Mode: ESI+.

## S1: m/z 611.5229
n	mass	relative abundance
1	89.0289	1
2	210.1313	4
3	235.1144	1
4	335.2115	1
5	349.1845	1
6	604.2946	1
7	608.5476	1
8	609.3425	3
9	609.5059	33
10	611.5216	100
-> Tentative formulas, best first: C41H71OS+ (42% of fragment height). RT = 8.1 min

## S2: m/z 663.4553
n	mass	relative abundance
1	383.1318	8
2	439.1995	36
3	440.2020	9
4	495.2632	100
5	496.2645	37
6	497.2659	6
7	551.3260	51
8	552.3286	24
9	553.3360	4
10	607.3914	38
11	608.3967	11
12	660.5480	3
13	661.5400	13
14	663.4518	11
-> Ion formula C42H64O4P+; adduct and structure open. This scan alone may not settle the call. RT = 8.0 min

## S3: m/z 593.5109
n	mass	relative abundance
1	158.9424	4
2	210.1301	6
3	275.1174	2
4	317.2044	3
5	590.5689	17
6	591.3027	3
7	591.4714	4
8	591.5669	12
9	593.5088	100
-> Likely inorganic or metal-containing ion. RT = 8.7 min

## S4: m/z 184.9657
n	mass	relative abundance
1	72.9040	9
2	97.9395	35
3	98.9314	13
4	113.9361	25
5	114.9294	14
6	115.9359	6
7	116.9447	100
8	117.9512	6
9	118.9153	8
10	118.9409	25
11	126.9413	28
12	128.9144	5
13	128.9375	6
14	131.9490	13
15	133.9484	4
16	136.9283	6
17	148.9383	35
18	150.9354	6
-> Likely inorganic or metal-containing ion. RT = 9.9 min

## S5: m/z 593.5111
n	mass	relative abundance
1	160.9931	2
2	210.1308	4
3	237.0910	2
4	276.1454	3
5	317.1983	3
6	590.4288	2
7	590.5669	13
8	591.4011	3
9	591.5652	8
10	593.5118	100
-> Likely inorganic or metal-containing ion. This scan alone may not settle the call. RT = 8.9 min

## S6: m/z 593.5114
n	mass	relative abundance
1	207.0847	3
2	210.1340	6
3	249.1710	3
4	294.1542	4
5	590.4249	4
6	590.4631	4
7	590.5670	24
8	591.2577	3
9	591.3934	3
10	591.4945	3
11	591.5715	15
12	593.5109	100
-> Likely inorganic or metal-containing ion. This scan alone may not settle the call. RT = 8.7 min

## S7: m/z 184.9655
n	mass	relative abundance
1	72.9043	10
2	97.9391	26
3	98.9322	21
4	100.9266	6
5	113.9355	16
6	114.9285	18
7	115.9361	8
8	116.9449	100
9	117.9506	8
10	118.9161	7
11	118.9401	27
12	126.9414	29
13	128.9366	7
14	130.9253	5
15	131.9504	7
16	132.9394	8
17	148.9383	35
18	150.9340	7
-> Likely inorganic or metal-containing ion. RT = 9.8 min

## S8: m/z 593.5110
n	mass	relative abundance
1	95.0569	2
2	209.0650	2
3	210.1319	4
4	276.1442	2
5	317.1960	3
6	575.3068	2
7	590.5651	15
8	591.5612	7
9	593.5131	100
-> Likely inorganic or metal-containing ion. RT = 8.9 min

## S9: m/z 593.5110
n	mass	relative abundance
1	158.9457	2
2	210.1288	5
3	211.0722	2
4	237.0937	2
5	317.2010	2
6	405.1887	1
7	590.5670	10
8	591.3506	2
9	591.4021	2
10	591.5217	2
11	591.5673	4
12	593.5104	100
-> Likely inorganic or metal-containing ion. This scan alone may not settle the call. RT = 8.9 min

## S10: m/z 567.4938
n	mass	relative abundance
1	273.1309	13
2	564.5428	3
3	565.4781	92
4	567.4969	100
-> Tentative formulas, best first: C42H63+ (46% of fragment height). RT = 8.2 min

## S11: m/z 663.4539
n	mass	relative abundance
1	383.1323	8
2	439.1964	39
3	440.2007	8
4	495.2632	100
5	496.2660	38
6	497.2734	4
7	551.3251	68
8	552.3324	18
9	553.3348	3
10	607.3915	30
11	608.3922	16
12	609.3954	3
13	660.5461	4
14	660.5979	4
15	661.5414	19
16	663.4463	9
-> Ion formula C42H64O4P+; adduct and structure open. This scan alone may not settle the call. RT = 8.0 min

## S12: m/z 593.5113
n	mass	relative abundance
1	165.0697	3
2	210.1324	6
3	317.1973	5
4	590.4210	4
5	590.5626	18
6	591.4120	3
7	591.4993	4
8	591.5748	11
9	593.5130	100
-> Likely inorganic or metal-containing ion. This scan alone may not settle the call. RT = 8.8 min

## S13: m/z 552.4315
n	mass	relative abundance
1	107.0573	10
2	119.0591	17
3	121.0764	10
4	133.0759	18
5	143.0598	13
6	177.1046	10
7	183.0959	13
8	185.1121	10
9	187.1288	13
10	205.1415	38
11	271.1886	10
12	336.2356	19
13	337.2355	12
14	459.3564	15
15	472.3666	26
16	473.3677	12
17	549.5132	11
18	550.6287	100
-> Fragments with one fitting formula: 143.0598 C9H7N2+, 133.0759 C8H9N2+, 121.0764 C7H9N2+. RT = 8.3 min

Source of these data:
Source: Moorena bouillonii
Acquired on: impact HD
Extract: dichloromethane-methanol (2:1)
Latitude and longitude as deposited: 14.28 S, 170.72 W
Setting: American Samoa
Material: cyanobacterial biomass
Shrimp association: shrimp
Data set: Moorena bouillonii extracts
Tags: Cyanobacterium, Moorena bouillonii
